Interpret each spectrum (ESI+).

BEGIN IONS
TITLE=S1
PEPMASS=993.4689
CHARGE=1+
233.1287 32 C13H17N2O2+
261.1236 29 C14H17N2O3+
358.1360 24
376.1872 38
377.1906 36
506.2075 22
618.2888 47
619.2917 100
620.2942 99
880.4105 99
END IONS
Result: Best ion formula, uncertain: C47H65N10O14+. A better scan would help confirm this. Retention 500 s.

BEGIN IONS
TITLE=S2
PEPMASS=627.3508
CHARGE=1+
127.0866 10 C6H11N2O+
155.0815 14 C7H11N2O2+
217.1336 11 C13H17N2O+
229.1547 57 C11H21N2O3+
245.1285 8 C14H17N2O2+
286.1761 19 C13H24N3O4+
337.2234 5 C17H29N4O3+
383.2291 90 C18H31N4O5+
530.2976 5 C27H40N5O6+ (loss of C5H7NO)
627.3500 100 C32H47N6O7+ (precursor)
END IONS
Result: [M+H]+ of C32H46N6O7; a weak lead is Isoleucine, L-prolyl-phenylalanyl-prolylglycyl-prolyl-, CCC(C)C(NC(=O)C1CCCN1C(=O)CNC(=O)C1CCCN1C(=O)C(Cc1ccccc1)NC(=O)C1CCCN1)C(=O)O or something close to it. Class: Polypeptides. Retention 500 s.
Structure candidates for C32H46N6O7 [M+H]+, most likely first: Isoleucine, L-prolyl-phenylalanyl-prolylglycyl-prolyl-, CCC(C)C(NC(=O)C1CCCN1C(=O)CNC(=O)C1CCCN1C(=O)C(Cc1ccccc1)NC(=O)C1CCCN1)C(=O)O, p=0.42; CC(C)CC(NC(=O)C1CCCN1C(=O)CNC(=O)C1CCCN1C(=O)C(Cc1ccccc1)NC(=O)C1CCCN1)C(=O)O (in silico), p=0.03; other, p=0.55

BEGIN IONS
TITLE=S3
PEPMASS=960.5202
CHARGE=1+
136.0756 11 C8H10NO+
155.0815 7 C7H11N2O2+
217.1335 8 C13H17N2O+
229.1546 34 C11H21N2O3+
245.1283 7 C14H17N2O2+
286.1760 11 C13H24N3O4+
383.2290 71
627.3500 55
790.4131 18 C41H56N7O9+
960.5192 100 C49H70N9O11+ (precursor)
END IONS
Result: Ion C49H70N9O11+, likely [M+H]+ of C49H69N9O11; structure open. Class: Carboxylic acids and derivatives. A better scan would help confirm this. Retention 501 s.

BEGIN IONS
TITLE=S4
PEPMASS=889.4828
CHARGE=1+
136.0757 8 C8H10NO+
155.0815 9 C7H11N2O2+
217.1336 12 C13H17N2O+
229.1546 42 C11H21N2O3+
245.1284 9 C14H17N2O2+
263.1390 8 C14H19N2O3+
286.1761 15 C13H24N3O4+
383.2290 84
627.3499 61 C32H47N6O7+
889.4814 100 C46H65N8O10+ (precursor)
END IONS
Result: [M+H]+ of C46H64N8O10; a weak lead is CCC(C)C(NC(=O)C1CCCN1C(=O)CNC(=O)C1CCCN1C(=O)C(Cc1ccccc1)NC(=O)C1CCCN1C(=O)C(Cc1ccc(O)cc1)NC(=O)C(N)C(C)C)C(=O)O or something close to it. Class: Carboxylic acids and derivatives. Retention 502 s.
Structure candidates for C46H64N8O10 [M+H]+, most likely first: CCC(C)C(NC(=O)C1CCCN1C(=O)CNC(=O)C1CCCN1C(=O)C(Cc1ccccc1)NC(=O)C1CCCN1C(=O)C(Cc1ccc(O)cc1)NC(=O)C(N)C(C)C)C(=O)O, p=0.38; other, p=0.62

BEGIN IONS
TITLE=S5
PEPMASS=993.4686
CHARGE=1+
233.1286 35 C13H17N2O2+
261.1235 28 C14H17N2O3+
262.1270 25
358.1361 25
376.1870 41
377.1903 35 C28H25O+
618.2890 47
619.2918 99
620.2943 98 C30H38N9O6+
880.4110 100
END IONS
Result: Best ion formula, uncertain: C47H65N10O14+. A better scan would help confirm this. Retention 504 s.

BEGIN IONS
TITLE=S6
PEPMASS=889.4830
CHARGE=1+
136.0757 7 C8H10NO+
155.0816 9 C7H11N2O2+
217.1337 11 C13H17N2O+
229.1548 40 C11H21N2O3+
245.1286 8 C14H17N2O2+
263.1392 7 C14H19N2O3+
286.1763 15 C13H24N3O4+
383.2293 78
627.3505 57 C32H47N6O7+
889.4825 100 C46H65N8O10+ (precursor)
END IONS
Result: [M+H]+ of C46H64N8O10; a weak lead is CCC(C)C(NC(=O)C1CCCN1C(=O)CNC(=O)C1CCCN1C(=O)C(Cc1ccccc1)NC(=O)C1CCCN1C(=O)C(Cc1ccc(O)cc1)NC(=O)C(N)C(C)C)C(=O)O or something close to it. Class: Carboxylic acids and derivatives. Retention 506 s.
Structure candidates for C46H64N8O10 [M+H]+, most likely first: CCC(C)C(NC(=O)C1CCCN1C(=O)CNC(=O)C1CCCN1C(=O)C(Cc1ccccc1)NC(=O)C1CCCN1C(=O)C(Cc1ccc(O)cc1)NC(=O)C(N)C(C)C)C(=O)O, p=0.38; other, p=0.62

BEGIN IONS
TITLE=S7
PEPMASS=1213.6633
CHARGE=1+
155.0815 29 C7H11N2O2+
183.1493 38 C10H19N2O+
230.1137 36 C9H16N3O4+
337.2236 86 C17H29N4O3+
365.2188 64
594.3254 100
595.3284 81
839.4498 64
985.5598 64
1002.5128 29
END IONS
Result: Best ion formula, uncertain: C61H89N12O14+. Retention 506 s.

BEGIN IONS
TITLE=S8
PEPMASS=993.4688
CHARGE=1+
233.1286 22 C13H17N2O2+
261.1234 23 C14H17N2O3+
358.1360 20
376.1870 38
489.2712 14
505.2046 21
601.2621 22
618.2887 100 C28H40N7O9+
878.4050 50
993.4685 51 C47H65N10O14+ (precursor)
END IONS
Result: Ion C47H65N10O14+, likely [M+H]+ of C47H64N10O14; structure open. Retention 507 s.

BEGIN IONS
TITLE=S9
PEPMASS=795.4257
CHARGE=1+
86.0964 23 C5H12N+
197.1286 17 C10H17N2O2+
225.1235 12 C11H17N2O3+
230.1137 100 C9H16N3O4+
329.1821 9 C14H25N4O5+
354.1663 36
439.2555 19
467.2504 75
538.3240 13 C26H44N5O7+
566.3189 91 C27H44N5O8+
END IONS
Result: Ion C36H59N8O12+, likely [M+H]+ of C36H58N8O12; structure open. Retention 510 s.

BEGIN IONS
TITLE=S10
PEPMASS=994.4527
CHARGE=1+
233.1285 36 C13H17N2O2+
261.1234 38 C14H17N2O3+
359.1199 17
376.1870 60
489.2709 13
506.1885 17
591.2778 15 C27H39N6O9+
619.2725 100 C28H39N6O10+
879.3887 63
994.4515 100 C47H64N9O15+ (precursor)
END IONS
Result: Ion C47H64N9O15+, likely [M+H]+ of C47H63N9O15; structure open. Retention 511 s.

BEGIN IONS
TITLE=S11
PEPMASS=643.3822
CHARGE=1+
127.0866 22 C6H11N2O+
183.1493 45 C10H19N2O+
191.0816 29 C10H11N2O2+
211.1442 35 C11H19N2O2+
342.2390 97 C17H32N3O4+
356.1277 74
441.2168 38
469.2117 38
526.2333 31
643.3814 100 C33H51N6O7+ (precursor)
END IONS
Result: [M+H]+ of C33H50N6O7; a weak lead is CCC(C)C(NC(=O)C1CCCN1C(=O)C(Cc1ccccc1)NC(=O)C1CCCN1C(=O)CN)C(=O)NC(CC(C)C)C(=O)O or something close to it. Class: Polypeptides. Retention 512 s.
Structure candidates for C33H50N6O7 [M+H]+, most likely first: CCC(C)C(NC(=O)C1CCCN1C(=O)C(Cc1ccccc1)NC(=O)C1CCCN1C(=O)CN)C(=O)NC(CC(C)C)C(=O)O, p=0.18; CCC(C)C(NC(=O)C(NC(=O)C1CCCN1C(=O)C(Cc1ccccc1)NC(=O)C1CCCN1C(=O)CN)C(C)CC)C(=O)O, p=0.10; CC(C)CC(NC(=O)C(CC(C)C)NC(=O)C1CCCN1C(=O)C(Cc1ccccc1)NC(=O)C1CCCN1C(=O)CN)C(=O)O (in silico), p=0.03; other, p=0.69

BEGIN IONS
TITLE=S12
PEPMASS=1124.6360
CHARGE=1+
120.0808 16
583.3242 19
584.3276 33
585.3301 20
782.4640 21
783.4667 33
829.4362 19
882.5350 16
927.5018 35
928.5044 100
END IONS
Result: Small ions: 120.0808 C8H10N+. Commonly read as 120.0808 (phenylalanine immonium), though other structures fit. No confident formula. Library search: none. Retention 513 s.

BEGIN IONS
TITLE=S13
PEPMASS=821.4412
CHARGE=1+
169.1337 83 C9H17N2O+
215.1392 90 C10H19N2O3+
386.2483 46 C27H32NO+
438.2067 61
439.2094 50
551.2910 67
552.2937 96
583.3724 51
608.3126 57 C25H46N5O12+
609.3151 100
END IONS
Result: Ion C38H61N8O12+, likely [M+H]+ of C38H60N8O12; structure open. Retention 514 s.
Structure candidates for C38H60N8O12 [M+H]+, most likely first: CC(C)CC(NC(=O)C(NC(=O)C1CCCN1C(=O)C(CCC(=O)O)NC(=O)C1CCC(=O)N1)C(C)C)C(=O)NCC(=O)N1CCCC1C(=O)NC(C(=O)O)C(C)C (in silico), p=0.13; other, p=0.87

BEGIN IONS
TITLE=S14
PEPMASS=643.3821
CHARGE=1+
127.0866 38 C6H11N2O+
155.0815 36 C7H11N2O2+
183.1492 76 C10H19N2O+
184.1526 33
211.1441 48 C11H19N2O2+
342.2389 92 C17H32N3O4+
343.2421 100 C26H31+
356.1277 29
357.1307 29 C16H17N6O4+
513.2902 33
END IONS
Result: [M+H]+ of C33H50N6O7; a weak lead is CCC(C)C(NC(=O)C1CCCN1C(=O)C(Cc1ccccc1)NC(=O)C1CCCN1C(=O)CN)C(=O)NC(CC(C)C)C(=O)O or something close to it. Class: Polypeptides. Retention 515 s.
Structure candidates for C33H50N6O7 [M+H]+, most likely first: CCC(C)C(NC(=O)C1CCCN1C(=O)C(Cc1ccccc1)NC(=O)C1CCCN1C(=O)CN)C(=O)NC(CC(C)C)C(=O)O, p=0.15; CCC(C)C(NC(=O)C(NC(=O)C1CCCN1C(=O)C(Cc1ccccc1)NC(=O)C1CCCN1C(=O)CN)C(C)CC)C(=O)O, p=0.08; CC(C)CC(NC(=O)C(CC(C)C)NC(=O)C1CCCN1C(=O)C(Cc1ccccc1)NC(=O)C1CCCN1C(=O)CN)C(=O)O (in silico), p=0.03; other, p=0.74

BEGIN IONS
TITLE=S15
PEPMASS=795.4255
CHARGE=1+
86.0964 25 C5H12N+
197.1285 17 C10H17N2O2+
213.0870 8 C9H13N2O4+
225.1233 12 C11H17N2O3+
230.1136 100 C9H16N3O4+
354.1661 35
439.2552 18
467.2501 86
538.3239 15 C26H44N5O7+
566.3185 99
END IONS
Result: Ion C36H59N8O12+, likely [M+H]+ of C36H58N8O12; structure open. Retention 516 s.
Structure candidates for C36H58N8O12 [M+H]+, most likely first: CCC(C)C(NC(=O)C(CCC(=O)O)NC(=O)C(CC(C)C)NC(=O)C1CCC(=O)N1)C(=O)NC(C(=O)N1CCCC1C(=O)NC(CC(N)=O)C(=O)O)C(C)C (in silico), p=0.08; CCC(C)C(NC(=O)C1CCC(=O)N1)C(=O)NC(CCC(=O)O)C(=O)NC(C(=O)NC(C(=O)N1CCCC1C(=O)NC(CC(N)=O)C(=O)O)C(C)C)C(C)CC (in silico), p=0.03; other, p=0.89

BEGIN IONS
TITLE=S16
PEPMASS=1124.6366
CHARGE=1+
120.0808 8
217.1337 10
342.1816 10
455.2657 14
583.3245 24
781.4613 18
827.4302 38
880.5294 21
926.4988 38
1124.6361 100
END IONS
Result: Small ions: 120.0808 C8H10N+. Commonly read as 120.0808 (phenylalanine immonium), though other structures fit. No confident formula. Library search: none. Retention 516 s.

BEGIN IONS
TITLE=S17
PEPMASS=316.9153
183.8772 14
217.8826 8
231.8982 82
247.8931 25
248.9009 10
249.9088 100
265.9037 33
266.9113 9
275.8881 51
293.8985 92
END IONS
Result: Reads as inorganic or metal-containing ion. Retention 517 s.

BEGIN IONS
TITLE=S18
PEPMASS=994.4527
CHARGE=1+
233.1287 36 C13H17N2O2+
261.1235 33 C14H17N2O3+
359.1202 16
376.1871 49
506.1887 14
591.2774 14
601.2616 11
619.2726 85 C28H39N6O10+
879.3884 54
994.4517 100 C47H64N9O15+ (precursor)
END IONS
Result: Ion C47H64N9O15+, likely [M+H]+ of C47H63N9O15; structure open. Retention 517 s.

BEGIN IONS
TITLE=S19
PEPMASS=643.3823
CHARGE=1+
127.0865 25 C6H11N2O+
155.0815 24 C7H11N2O2+
183.1492 53 C10H19N2O+
211.1441 41 C11H19N2O2+
342.2388 93 C17H32N3O4+
356.1276 26
484.2923 12 C26H38N5O4+
489.3075 16 C26H41N4O5+
512.2869 24 C27H38N5O5+
643.3813 100 C33H51N6O7+ (precursor)
END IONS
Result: [M+H]+ of C33H50N6O7; a weak lead is CCC(C)C(NC(=O)C1CCCN1C(=O)C(Cc1ccccc1)NC(=O)C1CCCN1C(=O)CN)C(=O)NC(CC(C)C)C(=O)O or something close to it. Class: Polypeptides. Retention 518 s.
Structure candidates for C33H50N6O7 [M+H]+, most likely first: CCC(C)C(NC(=O)C1CCCN1C(=O)C(Cc1ccccc1)NC(=O)C1CCCN1C(=O)CN)C(=O)NC(CC(C)C)C(=O)O, p=0.18; CCC(C)C(NC(=O)C(NC(=O)C1CCCN1C(=O)C(Cc1ccccc1)NC(=O)C1CCCN1C(=O)CN)C(C)CC)C(=O)O, p=0.10; CC(C)CC(NC(=O)C(CC(C)C)NC(=O)C1CCCN1C(=O)C(Cc1ccccc1)NC(=O)C1CCCN1C(=O)CN)C(=O)O (in silico), p=0.03; other, p=0.69

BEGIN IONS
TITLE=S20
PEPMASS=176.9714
50.9995 8
64.9787 9
78.9943 6
95.9970 3
97.0049 11 CH6O3P+ (loss of HPO3)
98.9841 56
158.9606 97 CH5O5P2+ (loss of H2O)
176.9712 100 CH7O6P2+ (precursor)
END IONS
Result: [M+H]+ of CH6O6P2; best candidate, uncertain: Medronic acid, O=P(O)(O)CP(=O)(O)O. Class: Organic phosphonic acids and derivatives. Retention 518 s.
Structure candidates for CH6O6P2 [M+H]+, most likely first: Medronic acid, O=P(O)(O)CP(=O)(O)O, p=0.65; other, p=0.35

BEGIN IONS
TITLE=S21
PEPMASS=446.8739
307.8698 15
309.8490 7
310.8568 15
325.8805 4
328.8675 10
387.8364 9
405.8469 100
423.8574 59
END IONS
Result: Reads as inorganic or metal-containing ion. Retention 519 s.

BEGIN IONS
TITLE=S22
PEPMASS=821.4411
169.1336 74 C9H17N2O+
215.1390 80 C10H19N2O3+
272.1603 36 C12H22N3O4+
338.1348 56 C15H20N3O6+
385.2447 58
409.2084 55
437.2035 100
550.2878 100 C26H40N5O8+
581.3662 54 C28H49N6O7+
607.3087 95 C28H43N6O9+
END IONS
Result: Ion C38H61N8O12+, likely [M+H]+ of C38H60N8O12; structure open. Class: Polypeptides. Retention 520 s.
Structure candidates for C38H60N8O12 [M+H]+, most likely first: CC(C)CC(NC(=O)C(NC(=O)C1CCCN1C(=O)C(CCC(=O)O)NC(=O)C1CCC(=O)N1)C(C)C)C(=O)NCC(=O)N1CCCC1C(=O)NC(C(=O)O)C(C)C (in silico), p=0.17; other, p=0.83

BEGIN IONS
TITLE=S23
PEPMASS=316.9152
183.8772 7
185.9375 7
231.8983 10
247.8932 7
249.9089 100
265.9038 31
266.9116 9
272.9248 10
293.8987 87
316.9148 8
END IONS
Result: Reads as inorganic or metal-containing ion. Retention 520 s.

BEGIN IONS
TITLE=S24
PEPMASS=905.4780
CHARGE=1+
199.1077 16 C9H15N2O3+
217.1336 13 C13H17N2O+
227.1026 43 C10H15N2O4+
245.1284 10 C14H17N2O2+
326.1712 29 C15H24N3O5+
491.2505 57
570.2931 8
735.3719 100
740.3981 24
905.4777 84 C46H65N8O11+ (precursor)
END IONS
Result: [M+H]+ of C46H64N8O11; a weak lead is CC(NC(=O)C(N)C(C)C)C(=O)N1CCCC1C(=O)NC(Cc1ccccc1)C(=O)N1CCCC1C(=O)NC(CCC(=O)O)C(=O)NC(C(=O)NC(Cc1ccccc1)C(=O)O)C(C)C or something close to it. Class: Carboxylic acids and derivatives. Retention 521 s.
Structure candidates for C46H64N8O11 [M+H]+, most likely first: CC(NC(=O)C(N)C(C)C)C(=O)N1CCCC1C(=O)NC(Cc1ccccc1)C(=O)N1CCCC1C(=O)NC(CCC(=O)O)C(=O)NC(C(=O)NC(Cc1ccccc1)C(=O)O)C(C)C, p=0.38; other, p=0.62

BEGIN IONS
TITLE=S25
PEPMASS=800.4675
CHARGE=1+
183.1492 10 C10H19N2O+
221.1032 24 C10H13N4O2+
229.1546 33 C11H21N2O3+
249.0981 32 C11H13N4O3+
362.1823 33 C17H24N5O4+
439.2916 21
459.2349 10 C22H31N6O5+
572.3192 39 C28H42N7O6+
685.3587 14 C37H47N7O6+•
800.4662 100 C39H62N9O9+ (precursor)
END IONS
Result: Ion C39H62N9O9+, likely [M+H]+ of C39H61N9O9; structure open. Retention 521 s.

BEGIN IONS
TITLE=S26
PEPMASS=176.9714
50.9995 6
64.9787 9
78.9943 6
95.9970 3
97.0049 10 CH6O3P+ (loss of HPO3)
98.9841 57
116.9947 3
158.9606 88 CH5O5P2+ (loss of H2O)
176.9712 100 CH7O6P2+ (precursor)
END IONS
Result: [M+H]+ of CH6O6P2; best candidate, uncertain: Medronic acid, O=P(O)(O)CP(=O)(O)O. Class: Organic phosphonic acids and derivatives. Retention 521 s.
Structure candidates for CH6O6P2 [M+H]+, most likely first: Medronic acid, O=P(O)(O)CP(=O)(O)O, p=0.65; other, p=0.35

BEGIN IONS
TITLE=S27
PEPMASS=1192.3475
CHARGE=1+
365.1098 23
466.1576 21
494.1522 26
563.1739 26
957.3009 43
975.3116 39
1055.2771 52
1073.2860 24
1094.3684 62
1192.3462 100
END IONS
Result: Precursor loses H3PO4 to 1094.3684. No confident formula. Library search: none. Retention 522 s.

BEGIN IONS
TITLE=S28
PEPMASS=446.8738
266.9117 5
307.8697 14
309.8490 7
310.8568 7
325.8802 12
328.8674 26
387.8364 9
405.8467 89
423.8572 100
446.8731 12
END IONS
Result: Reads as inorganic or metal-containing ion. Retention 523 s.

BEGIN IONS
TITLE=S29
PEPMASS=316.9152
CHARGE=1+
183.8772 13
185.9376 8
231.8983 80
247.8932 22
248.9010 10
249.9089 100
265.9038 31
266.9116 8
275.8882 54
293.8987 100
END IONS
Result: Reads as inorganic or metal-containing ion. Retention 523 s.

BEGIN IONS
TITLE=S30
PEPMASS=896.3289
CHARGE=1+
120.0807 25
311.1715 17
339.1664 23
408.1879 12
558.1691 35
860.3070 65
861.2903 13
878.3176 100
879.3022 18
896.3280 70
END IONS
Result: Precursor loses NH3 to 879.3022, H2O to 878.3176, H2O + NH3 to 861.2903, 2 H2O to 860.3070. Small ions: 120.0807 C8H10N+. Commonly read as 120.0807 (phenylalanine immonium), though other structures fit. No confident formula. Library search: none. Retention 524 s.

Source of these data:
Source: Escherichia coli
Mass spectrometer: Orbitrap Fusion Lumos
Preparation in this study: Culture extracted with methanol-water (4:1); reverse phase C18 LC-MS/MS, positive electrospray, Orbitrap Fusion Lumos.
Study design: Escherichia coli BL21(DE3) expressing a Bifidobacterium bile salt hydrolase is grown overnight with bile acids. Two sets were tested: unconjugated cholic and deoxycholic acid (CD) and conjugated taurocholic and glycocholic acid (TG). Untreated cultures and medium-only controls are included.
Bile acid set: conjugated (TG)
Extract: methanol-water (4:1)
Material: bacterial culture
Genotype: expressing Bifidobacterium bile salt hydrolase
Strain: BL21(DE3)
Treatment: taurocholic acid and glycocholic acid
Method: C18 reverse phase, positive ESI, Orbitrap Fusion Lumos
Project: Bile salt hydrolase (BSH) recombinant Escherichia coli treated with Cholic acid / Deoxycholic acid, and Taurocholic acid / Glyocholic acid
